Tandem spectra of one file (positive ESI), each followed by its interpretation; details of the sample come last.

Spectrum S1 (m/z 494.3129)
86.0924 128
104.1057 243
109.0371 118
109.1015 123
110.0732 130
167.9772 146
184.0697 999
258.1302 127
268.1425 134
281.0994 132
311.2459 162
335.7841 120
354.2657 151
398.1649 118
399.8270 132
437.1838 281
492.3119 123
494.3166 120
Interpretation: Fragments with one fitting formula: 104.1057 C5H14NO+. Observed at 6.1 min.

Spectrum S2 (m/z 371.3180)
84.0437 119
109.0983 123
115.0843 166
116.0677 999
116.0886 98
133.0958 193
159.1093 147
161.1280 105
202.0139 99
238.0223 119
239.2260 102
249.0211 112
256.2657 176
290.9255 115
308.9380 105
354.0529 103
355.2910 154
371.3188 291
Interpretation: Fragments with one fitting formula: 133.0958 C5H13N2O2+. Observed at 6.3 min.

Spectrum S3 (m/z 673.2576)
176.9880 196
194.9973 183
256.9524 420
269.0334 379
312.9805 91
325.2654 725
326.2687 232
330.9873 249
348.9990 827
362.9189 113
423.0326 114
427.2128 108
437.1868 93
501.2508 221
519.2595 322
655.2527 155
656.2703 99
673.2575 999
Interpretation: Neutral losses: H2O to 655.2527. Observed at 6.1 min.

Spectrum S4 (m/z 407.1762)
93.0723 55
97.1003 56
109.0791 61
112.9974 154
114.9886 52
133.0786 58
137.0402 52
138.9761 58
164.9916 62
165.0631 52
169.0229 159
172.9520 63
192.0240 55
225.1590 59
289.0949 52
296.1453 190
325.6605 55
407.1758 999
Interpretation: Fragments with one fitting formula: 169.0229 C6H5N2O4+, 97.1003 C7H13+. Observed at 6.7 min.

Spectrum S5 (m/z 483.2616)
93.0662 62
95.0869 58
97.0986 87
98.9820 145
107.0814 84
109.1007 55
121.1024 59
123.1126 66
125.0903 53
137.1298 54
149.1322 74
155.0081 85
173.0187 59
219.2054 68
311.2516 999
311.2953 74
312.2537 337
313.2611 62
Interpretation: Fragments with one fitting formula: 121.1024 C9H13+, 95.0869 C7H11+. Observed at 6.2 min.

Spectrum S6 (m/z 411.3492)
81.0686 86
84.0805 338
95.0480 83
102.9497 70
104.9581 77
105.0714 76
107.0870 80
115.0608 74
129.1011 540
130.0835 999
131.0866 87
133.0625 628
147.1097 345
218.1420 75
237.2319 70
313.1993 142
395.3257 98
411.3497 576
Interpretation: Fragments with one fitting formula: 107.0870 C8H11+, 84.0805 C5H10N+. Observed at 6.4 min.

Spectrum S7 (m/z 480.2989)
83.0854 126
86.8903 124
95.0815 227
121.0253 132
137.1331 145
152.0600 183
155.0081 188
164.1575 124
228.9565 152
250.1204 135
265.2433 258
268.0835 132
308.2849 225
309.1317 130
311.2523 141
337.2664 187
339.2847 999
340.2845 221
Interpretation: Fragments with one fitting formula: 137.1331 C10H17+, 83.0854 C6H11+. Observed at 6.5 min.

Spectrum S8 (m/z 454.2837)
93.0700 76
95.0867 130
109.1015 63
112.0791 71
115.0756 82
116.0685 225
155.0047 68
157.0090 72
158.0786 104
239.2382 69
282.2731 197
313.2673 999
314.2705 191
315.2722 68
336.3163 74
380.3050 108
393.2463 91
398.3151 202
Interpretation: Neutral losses: C2H8NO4P to 313.2673. Fragments with one fitting formula: 95.0867 C7H11+. Observed at 6.5 min.

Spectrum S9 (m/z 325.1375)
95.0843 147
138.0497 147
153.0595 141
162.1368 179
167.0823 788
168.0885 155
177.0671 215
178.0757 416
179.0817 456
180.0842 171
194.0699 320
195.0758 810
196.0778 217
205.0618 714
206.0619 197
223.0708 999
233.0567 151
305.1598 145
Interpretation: Neutral losses: C6H10O4 to 179.0817. Observed at 6.7 min.

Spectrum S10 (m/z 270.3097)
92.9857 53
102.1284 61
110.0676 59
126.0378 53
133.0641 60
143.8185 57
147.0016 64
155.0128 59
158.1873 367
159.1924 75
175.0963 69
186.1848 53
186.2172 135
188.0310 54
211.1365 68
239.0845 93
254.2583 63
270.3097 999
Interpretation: Unassigned. Observed at 6.2 min.

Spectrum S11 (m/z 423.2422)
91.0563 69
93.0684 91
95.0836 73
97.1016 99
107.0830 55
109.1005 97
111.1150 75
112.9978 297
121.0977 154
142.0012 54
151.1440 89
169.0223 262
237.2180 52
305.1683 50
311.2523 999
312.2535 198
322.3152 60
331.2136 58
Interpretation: Fragments with one fitting formula: 111.1150 C8H15+, 97.1016 C7H13+. Observed at 6.7 min.

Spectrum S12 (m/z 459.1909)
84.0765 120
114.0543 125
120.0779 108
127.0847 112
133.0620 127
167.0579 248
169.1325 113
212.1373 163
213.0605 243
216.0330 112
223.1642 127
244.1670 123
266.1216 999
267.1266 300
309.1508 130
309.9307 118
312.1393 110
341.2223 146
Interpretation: No annotation. Observed at 6.1 min.

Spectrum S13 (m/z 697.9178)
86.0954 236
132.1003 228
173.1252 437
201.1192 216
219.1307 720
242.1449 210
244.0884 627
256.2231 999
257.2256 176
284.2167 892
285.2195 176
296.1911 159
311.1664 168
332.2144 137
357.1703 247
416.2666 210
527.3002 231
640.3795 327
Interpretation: Fragments with one fitting formula: 86.0954 C5H12N+. Observed at 6.7 min.

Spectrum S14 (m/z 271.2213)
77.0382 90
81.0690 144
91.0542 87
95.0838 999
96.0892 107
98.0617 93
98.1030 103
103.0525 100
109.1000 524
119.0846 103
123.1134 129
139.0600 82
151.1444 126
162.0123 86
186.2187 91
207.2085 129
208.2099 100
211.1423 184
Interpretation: No annotation. Observed at 6.3 min.

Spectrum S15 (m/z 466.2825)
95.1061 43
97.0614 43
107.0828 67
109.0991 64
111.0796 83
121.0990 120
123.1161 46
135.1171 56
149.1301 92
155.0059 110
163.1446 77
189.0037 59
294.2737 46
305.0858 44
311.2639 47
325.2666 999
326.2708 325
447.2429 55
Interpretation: Ion formula probably C25H40NO7+. This spectrum alone may not be enough to confirm it. Much of the strong signal is not assigned to this ion. Observed at 6.3 min.

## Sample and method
Source given for the study: environmental samples
MS platform: maXis
Preparation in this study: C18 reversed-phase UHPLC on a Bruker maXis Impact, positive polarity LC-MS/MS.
Setting: cave
Material: bacterial isolate
Dataset: Cave Bacteria Metabolic Profiling
Tags: Cave Bacteria
